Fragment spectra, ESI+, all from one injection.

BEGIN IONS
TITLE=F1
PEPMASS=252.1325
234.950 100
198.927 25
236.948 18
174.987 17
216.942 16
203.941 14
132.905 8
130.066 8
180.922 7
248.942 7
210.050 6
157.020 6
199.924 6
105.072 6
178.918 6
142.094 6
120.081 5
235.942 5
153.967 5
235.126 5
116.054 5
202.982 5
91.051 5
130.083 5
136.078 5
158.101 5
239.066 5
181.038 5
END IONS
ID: No confident match or formula. Eluted at 2.0 min.

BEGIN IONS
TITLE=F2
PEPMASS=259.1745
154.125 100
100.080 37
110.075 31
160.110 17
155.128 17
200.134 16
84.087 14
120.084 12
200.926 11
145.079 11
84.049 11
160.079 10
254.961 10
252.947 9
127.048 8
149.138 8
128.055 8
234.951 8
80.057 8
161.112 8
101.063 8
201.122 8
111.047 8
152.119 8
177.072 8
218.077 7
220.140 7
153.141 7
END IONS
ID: Unassigned. Eluted at 2.5 min.

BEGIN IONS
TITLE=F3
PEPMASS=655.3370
655.340 100 C28H47N8O10+ precursor
226.156 99 C11H20N3O2+
283.172 26 C8H23N6O5+
129.103 18 C6H13N2O+
155.086 16 C12H11+
240.101 14
138.057 13
279.158 13
202.083 12
305.132 11
302.131 10
201.081 9
205.100 9
109.035 8
342.216 8
421.043 8
218.104 8
306.158 8
136.076 8 C8H10NO+
343.200 8
455.253 8
637.316 8
228.137 8
258.108 8
315.113 8
635.204 8
245.106 8 C17H13N2+
315.137 8
END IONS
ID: Ion formula probably C28H47N8O10+. Another ion of the same compound would help confirm this. Eluted at 2.7 min.

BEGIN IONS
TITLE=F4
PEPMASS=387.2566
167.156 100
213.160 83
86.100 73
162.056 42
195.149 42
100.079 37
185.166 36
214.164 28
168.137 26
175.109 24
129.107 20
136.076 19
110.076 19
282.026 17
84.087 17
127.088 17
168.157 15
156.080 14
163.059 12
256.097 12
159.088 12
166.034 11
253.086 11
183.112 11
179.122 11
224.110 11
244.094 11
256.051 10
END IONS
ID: Low-mass fragments fit 167.156 C10H19N2+, 127.088 C6H11N2O+. Eluted at 2.9 min.

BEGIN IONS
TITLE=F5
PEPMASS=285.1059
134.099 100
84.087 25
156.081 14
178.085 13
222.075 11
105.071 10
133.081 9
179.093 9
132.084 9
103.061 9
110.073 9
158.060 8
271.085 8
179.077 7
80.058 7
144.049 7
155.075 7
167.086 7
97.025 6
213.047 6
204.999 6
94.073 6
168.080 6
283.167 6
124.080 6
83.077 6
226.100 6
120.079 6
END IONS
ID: Low-mass fragments fit 156.081 C11H10N+, 105.071 C8H9+. Eluted at 3.0 min.

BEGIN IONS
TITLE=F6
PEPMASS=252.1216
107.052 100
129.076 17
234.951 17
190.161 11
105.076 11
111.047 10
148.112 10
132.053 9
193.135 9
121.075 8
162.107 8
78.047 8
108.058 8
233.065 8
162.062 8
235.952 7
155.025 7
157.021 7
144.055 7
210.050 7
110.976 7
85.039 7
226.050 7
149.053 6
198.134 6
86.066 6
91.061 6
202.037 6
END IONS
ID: Ion formula probably C13H18NO4+. Much of the strong signal is not assigned to this ion. Eluted at 3.0 min.

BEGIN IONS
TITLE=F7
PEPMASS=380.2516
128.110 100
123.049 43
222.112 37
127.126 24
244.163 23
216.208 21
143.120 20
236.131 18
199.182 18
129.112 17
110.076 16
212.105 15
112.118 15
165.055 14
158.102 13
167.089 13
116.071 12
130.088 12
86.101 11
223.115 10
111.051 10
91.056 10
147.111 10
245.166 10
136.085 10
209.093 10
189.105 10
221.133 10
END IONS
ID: Low-mass fragments fit 130.088 C6H12NO2+, 116.071 C5H10NO2+. Eluted at 3.1 min.

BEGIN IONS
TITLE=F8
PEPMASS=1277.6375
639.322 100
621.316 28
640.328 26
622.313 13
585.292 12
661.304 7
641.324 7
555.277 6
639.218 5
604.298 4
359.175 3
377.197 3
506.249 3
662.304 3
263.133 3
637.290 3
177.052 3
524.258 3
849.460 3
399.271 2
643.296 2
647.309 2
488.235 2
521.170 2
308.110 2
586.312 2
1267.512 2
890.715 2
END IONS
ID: Ion formula probably C60H93N8O22+. Another ion of the same compound would help confirm this. Much of the strong signal is not assigned to this ion. Eluted at 3.6 min.

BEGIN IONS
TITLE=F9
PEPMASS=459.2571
213.124 100 C10H17N2O3+
120.085 39
116.073 29
110.075 25
214.119 23 C9H16N3O3+
129.103 19 C6H13N2O+
188.072 19 C11H10NO2+
206.117 19 C12H16NO2+
249.099 15 C11H13N4O3+
130.067 13
183.112 13 C9H15N2O2+
312.121 13 C16H16N4O3+•
229.124 13 C15H17O2+
271.097 12 C16H15O4+ (C8H20N4O lost)
222.106 11
457.234 11
253.088 10 C16H13O3+
114.093 10
158.052 10
172.104 10
123.047 9
148.078 9
202.125 9
236.128 9 C13H18NO3+
136.074 9
215.139 9 C10H19N2O3+
434.700 9
180.101 9
END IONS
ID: Ion formula probably C24H35N4O5+. Another ion of the same compound would help confirm this. Eluted at 3.7 min.

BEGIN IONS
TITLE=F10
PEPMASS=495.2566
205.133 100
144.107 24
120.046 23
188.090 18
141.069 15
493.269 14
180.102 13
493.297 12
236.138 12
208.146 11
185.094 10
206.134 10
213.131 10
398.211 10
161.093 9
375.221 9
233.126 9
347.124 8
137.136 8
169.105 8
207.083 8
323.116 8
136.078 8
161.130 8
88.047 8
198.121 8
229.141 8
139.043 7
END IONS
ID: Not annotated. Eluted at 3.9 min.

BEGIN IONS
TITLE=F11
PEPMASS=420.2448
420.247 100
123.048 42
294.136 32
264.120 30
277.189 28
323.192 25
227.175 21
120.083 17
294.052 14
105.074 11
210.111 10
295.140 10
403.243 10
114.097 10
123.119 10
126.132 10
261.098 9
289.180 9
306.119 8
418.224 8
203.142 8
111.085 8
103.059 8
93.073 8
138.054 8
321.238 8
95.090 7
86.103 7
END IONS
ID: No confident match or formula. Eluted at 4.3 min.

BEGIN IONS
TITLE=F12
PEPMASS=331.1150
211.076 100 C14H11O2+ (C4H8O4 lost)
253.087 18 C16H13O3+ (C2H6O3 lost)
212.079 11
271.098 10 C16H15O4+ (C2H4O2 lost)
225.091 5 C15H13O2+ (C3H6O4 lost)
183.079 5 C13H11O+ (C5H8O5 lost)
105.036 4
107.055 3
272.093 2
119.087 2
197.062 2
197.137 2
END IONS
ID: Ion formula probably C18H19O6+. Eluted at 4.5 min.
Structure candidates for C18H18O6 [M+H]+, most likely first: 30% O=C(O)CCc1ccc(O)c(-c2cc(CCC(=O)O)ccc2O)c1 | 15% O=C(O)CCc1ccc(Oc2cc(CCC(=O)O)ccc2O)cc1 | 55% none of these

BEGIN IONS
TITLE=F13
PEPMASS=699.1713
387.076 100 C12H19O14+
369.063 50 C19H13O8+
388.074 16
120.083 14
201.123 13
173.128 13
370.067 13
180.103 11
86.102 10
697.424 10
175.114 7
132.106 7
405.091 7 C12H21O15+
629.203 7
368.991 7
173.093 7
247.139 7
261.153 6
291.136 6
136.076 6
518.204 6
353.242 6
389.070 5 C15H17O12+
401.237 5
229.146 5
502.262 5
207.109 5
311.155 5
END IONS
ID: Ion formula probably C30H35O19+. A better scan would help confirm this. Eluted at 4.5 min.

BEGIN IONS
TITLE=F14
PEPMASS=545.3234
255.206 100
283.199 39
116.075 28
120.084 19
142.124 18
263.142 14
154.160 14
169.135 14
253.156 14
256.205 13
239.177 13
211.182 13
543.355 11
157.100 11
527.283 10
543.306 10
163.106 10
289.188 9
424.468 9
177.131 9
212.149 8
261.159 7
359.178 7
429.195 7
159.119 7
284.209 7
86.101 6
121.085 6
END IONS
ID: Low-mass fragments fit 169.135 C9H17N2O+, 154.160 C10H20N+. Eluted at 4.9 min.

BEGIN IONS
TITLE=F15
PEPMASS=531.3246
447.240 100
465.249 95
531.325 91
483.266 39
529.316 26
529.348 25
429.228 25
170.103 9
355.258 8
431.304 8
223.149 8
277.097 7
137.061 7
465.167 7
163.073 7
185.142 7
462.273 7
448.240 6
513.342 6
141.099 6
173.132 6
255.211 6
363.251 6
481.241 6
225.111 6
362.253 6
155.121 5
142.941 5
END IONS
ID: Low-mass fragments fit 170.103 C6H12N5O+, 137.061 C8H9O2+. Eluted at 5.2 min.

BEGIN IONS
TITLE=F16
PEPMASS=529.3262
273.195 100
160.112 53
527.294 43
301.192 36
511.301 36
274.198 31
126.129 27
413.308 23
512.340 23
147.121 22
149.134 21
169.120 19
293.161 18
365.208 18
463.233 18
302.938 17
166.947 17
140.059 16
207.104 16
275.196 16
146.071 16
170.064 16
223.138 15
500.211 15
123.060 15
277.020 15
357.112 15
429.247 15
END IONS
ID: Low-mass fragments fit 160.112 C11H14N+, 149.134 C11H17+, 126.129 C8H16N+. Eluted at 5.5 min.

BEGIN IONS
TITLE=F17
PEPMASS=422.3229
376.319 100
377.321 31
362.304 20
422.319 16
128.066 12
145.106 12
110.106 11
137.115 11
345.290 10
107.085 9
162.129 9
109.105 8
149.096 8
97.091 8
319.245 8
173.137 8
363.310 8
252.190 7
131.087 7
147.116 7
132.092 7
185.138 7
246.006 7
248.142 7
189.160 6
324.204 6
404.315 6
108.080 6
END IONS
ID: Precursor loses CH2O2 to 376.319, C2H4O2 to 362.304. Low-mass fragments fit 162.129 C11H16N+. Eluted at 6.1 min.

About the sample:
Organism or sample type: Mus musculus
MS platform: maXis 4G
Sample metadata: treatment: taurocholic acid gavage; material: feces; extract: methanol-water (7:3); time: time point 3
Study: Bile acids gavage experiment
Tags: bile acids, mice
